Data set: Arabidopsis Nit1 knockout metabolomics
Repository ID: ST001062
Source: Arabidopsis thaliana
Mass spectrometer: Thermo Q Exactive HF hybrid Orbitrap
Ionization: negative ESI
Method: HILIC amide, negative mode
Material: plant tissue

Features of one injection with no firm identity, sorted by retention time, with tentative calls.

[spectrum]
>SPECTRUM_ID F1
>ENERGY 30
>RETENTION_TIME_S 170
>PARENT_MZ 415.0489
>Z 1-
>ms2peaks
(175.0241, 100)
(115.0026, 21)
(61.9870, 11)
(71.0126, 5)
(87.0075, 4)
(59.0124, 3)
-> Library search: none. Tentative formulas, best first: C11H15N2O15-, score 0.21. Low-mass fragments fit 115.0026 C4H3O4-.

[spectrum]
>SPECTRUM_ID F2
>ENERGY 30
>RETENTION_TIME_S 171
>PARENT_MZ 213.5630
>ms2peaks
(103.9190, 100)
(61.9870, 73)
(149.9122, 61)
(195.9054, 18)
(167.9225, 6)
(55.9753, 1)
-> Reads as inorganic or metal-containing ion.

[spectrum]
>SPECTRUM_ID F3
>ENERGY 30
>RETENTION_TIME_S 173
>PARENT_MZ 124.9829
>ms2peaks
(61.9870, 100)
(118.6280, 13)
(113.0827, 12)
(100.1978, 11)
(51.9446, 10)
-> Reads as inorganic or metal-containing ion. This scan alone may not settle the call.

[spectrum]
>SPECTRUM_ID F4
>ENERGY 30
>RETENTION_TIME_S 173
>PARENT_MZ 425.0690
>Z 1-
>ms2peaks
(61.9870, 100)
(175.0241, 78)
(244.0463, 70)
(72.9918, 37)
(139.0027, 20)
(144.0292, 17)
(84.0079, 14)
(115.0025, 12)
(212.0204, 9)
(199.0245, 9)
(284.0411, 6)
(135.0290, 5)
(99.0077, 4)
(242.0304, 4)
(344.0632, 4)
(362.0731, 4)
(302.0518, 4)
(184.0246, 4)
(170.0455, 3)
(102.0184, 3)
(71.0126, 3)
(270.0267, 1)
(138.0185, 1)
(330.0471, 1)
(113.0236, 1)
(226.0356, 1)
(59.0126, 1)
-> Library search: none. Tentative formulas, best first: C14H21N2O9S2-, score 0.31. Low-mass fragments fit 115.0025 C4H3O4-, 84.0079 C3H2NO2-, 72.9918 C2HO3-.

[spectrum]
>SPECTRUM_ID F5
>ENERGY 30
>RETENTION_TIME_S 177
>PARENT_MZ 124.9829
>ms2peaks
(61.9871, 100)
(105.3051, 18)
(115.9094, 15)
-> Reads as inorganic or metal-containing ion. This scan alone may not settle the call.

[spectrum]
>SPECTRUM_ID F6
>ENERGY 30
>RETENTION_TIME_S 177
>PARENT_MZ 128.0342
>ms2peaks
(128.0343, 100) <precursor>
(82.0282, 2) <C4H4NO- (loss of CH2O2)>
(73.3030, 2)
-> Ion formula C5H6NO3-; adduct and structure open. This scan alone may not settle the call.

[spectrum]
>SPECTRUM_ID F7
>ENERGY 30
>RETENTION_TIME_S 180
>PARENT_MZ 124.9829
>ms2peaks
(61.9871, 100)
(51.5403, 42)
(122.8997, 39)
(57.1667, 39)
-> Reads as inorganic or metal-containing ion. This scan alone may not settle the call.

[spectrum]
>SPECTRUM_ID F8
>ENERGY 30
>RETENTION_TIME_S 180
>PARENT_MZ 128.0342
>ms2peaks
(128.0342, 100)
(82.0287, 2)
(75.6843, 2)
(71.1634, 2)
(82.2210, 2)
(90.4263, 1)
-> Ion formula C5H6NO3-; adduct and structure open. This scan alone may not settle the call.

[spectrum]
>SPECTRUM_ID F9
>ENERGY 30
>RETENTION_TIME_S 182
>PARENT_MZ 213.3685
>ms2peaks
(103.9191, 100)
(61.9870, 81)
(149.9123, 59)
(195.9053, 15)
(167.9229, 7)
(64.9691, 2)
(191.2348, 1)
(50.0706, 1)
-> Reads as inorganic or metal-containing ion. The spectrum may be mixed.

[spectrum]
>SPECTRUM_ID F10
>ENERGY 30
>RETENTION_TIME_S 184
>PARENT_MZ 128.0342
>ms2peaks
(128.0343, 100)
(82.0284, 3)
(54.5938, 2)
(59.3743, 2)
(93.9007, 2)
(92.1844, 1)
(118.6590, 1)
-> Ion formula C5H6NO3-; adduct and structure open. This scan alone may not settle the call.

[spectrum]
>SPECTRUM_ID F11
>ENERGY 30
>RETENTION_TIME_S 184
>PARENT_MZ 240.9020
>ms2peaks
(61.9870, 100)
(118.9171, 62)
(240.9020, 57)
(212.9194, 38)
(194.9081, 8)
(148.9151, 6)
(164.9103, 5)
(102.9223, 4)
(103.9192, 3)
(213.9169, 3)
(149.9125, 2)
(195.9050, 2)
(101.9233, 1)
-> Reads as inorganic or metal-containing ion.

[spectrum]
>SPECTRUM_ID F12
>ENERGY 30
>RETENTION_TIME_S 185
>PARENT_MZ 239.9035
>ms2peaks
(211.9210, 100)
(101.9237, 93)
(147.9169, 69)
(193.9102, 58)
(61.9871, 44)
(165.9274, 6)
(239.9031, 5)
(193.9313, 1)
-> Reads as inorganic or metal-containing ion.

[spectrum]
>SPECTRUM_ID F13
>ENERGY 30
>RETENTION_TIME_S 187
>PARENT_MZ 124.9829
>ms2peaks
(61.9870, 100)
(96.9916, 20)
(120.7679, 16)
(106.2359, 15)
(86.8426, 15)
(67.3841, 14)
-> Reads as inorganic or metal-containing ion. This scan alone may not settle the call.

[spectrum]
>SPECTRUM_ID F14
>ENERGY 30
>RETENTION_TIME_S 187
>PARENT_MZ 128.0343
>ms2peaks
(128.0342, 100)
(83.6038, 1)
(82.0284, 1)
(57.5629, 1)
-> Ion formula C5H6NO3-; adduct and structure open. This scan alone may not settle the call.

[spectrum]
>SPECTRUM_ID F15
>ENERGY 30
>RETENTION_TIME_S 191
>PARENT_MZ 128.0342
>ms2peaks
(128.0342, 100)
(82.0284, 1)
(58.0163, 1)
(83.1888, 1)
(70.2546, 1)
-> Ion formula C5H6NO3-; adduct and structure open. This scan alone may not settle the call.

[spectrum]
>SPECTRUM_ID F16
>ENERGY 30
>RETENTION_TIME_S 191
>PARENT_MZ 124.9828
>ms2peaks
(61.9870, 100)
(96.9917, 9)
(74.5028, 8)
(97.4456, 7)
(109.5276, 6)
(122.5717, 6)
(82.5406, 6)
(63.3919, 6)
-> Reads as inorganic or metal-containing ion. This scan alone may not settle the call.

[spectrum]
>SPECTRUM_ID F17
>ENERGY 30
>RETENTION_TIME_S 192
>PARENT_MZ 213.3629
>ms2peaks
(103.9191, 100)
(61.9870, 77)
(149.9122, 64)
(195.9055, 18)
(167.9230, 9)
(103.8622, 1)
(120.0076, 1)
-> Reads as inorganic or metal-containing ion.

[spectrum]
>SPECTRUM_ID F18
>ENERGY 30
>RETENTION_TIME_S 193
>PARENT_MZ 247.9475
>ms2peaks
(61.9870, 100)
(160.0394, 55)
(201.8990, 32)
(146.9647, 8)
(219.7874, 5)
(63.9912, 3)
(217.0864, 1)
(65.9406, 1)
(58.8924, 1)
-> Reads as inorganic or metal-containing ion.

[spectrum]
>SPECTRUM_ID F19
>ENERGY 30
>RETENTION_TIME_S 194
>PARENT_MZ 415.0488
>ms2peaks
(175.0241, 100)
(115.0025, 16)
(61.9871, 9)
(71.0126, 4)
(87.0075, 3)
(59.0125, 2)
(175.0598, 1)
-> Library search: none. Tentative formulas, best first: C11H15N2O15-, score 0.36. Low-mass fragments fit 115.0025 C4H3O4-.
